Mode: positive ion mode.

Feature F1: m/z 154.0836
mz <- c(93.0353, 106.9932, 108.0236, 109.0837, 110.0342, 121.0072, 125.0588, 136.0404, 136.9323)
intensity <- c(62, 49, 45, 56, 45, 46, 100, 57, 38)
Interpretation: Ion formula probably C6H13NNaO2+. A better scan would help confirm this. Retention 33 s.

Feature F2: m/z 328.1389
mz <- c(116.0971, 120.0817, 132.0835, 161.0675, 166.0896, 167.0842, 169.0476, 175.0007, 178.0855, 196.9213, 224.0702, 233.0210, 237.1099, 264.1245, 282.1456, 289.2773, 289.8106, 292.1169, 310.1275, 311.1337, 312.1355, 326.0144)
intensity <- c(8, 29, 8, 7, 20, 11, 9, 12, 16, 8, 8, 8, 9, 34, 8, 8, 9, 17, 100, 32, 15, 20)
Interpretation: Ion formula probably C15H22NO7+. Retention 34 s.

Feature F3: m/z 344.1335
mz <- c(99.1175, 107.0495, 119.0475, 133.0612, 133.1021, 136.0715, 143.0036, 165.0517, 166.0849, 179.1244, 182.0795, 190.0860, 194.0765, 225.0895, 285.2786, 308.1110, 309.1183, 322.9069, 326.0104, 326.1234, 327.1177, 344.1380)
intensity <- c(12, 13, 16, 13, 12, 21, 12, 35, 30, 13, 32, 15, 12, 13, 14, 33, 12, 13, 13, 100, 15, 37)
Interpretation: C15H22NO8+; most likely C15H21NO8 as [M+H]+. No structure assigned. Estimated probability 0.80. Retention 35 s.
Structure candidates for C15H21NO8 [M+H]+, most likely first: O=C(O)C(Cc1ccc(O)cc1)NCC(=O)C(O)C(O)C(O)CO 14%; N-(1-deoxy-fructopyranos-1-yl)-tyrosine betaine, O=C(O)C(Cc1ccc(O)cc1)NCC1(O)OCC(O)C(O)C1O 8%; N-Fructosyl tyrosine, O=C(O)C(Cc1ccc(O)cc1)NCC1(O)OC(CO)C(O)C1O 7%; other 71%
Annotated peaks: 107.0495: C7H7O+; 166.0849: C9H12NO2+ (loss of C6H10O6); 182.0795: C9H12NO3+ (loss of C6H10O5); 190.0860: C11H12NO2+ (loss of C4H10O6); 308.1110: C15H18NO6+ (loss of 2 H2O); 309.1183: C15H19NO6+•; 326.1234: C15H20NO7+ (loss of H2O)

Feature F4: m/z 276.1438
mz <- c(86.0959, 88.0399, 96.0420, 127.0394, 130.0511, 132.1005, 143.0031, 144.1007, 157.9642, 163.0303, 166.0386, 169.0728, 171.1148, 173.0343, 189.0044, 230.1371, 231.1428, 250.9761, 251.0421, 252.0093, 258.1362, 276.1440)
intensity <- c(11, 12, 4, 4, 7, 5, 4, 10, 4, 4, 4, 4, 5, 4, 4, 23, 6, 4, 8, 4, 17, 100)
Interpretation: Ion formula C12H22NO6+; adduct and structure open. Retention 37 s.

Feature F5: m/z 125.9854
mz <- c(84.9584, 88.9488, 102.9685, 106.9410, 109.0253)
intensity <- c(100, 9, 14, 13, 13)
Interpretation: Likely inorganic or metal-containing ion. Estimated probability 0.80. Retention 42 s.

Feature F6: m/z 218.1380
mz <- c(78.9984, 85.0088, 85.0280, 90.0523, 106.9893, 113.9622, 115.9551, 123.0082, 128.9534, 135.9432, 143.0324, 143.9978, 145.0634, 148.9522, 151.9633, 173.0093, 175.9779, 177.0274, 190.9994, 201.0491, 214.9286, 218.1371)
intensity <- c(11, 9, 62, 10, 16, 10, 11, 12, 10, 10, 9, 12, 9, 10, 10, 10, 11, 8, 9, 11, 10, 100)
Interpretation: Ion formula probably C10H20NO4+. Retention 44 s.

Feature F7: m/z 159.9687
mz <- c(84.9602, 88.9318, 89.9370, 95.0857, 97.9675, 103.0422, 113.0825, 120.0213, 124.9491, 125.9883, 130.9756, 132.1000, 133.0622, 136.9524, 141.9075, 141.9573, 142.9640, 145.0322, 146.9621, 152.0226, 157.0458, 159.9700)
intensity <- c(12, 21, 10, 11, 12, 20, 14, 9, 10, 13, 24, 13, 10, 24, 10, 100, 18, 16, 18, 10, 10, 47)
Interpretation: Likely inorganic or metal-containing ion. Estimated probability 0.65. Retention 47 s.

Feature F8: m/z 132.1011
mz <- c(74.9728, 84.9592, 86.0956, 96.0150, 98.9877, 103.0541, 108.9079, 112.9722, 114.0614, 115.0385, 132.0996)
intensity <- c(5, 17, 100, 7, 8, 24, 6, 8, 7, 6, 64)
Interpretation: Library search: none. Formula candidates: C6H14NO2+ 0.23. Mass differences fit CH2O2 to 86.0956. By mass alone: 86.0956 C5H12N+. Retention 51 s.

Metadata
Sample origin: Homo sapiens
Acquired on: maXis 4G
Preparation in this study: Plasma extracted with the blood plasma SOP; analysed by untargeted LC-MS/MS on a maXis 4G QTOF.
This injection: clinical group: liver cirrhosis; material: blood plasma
Title: Nobel twin study blood plasma
Keywords: blood, serum, twins, NAFLD, Cirrhosis
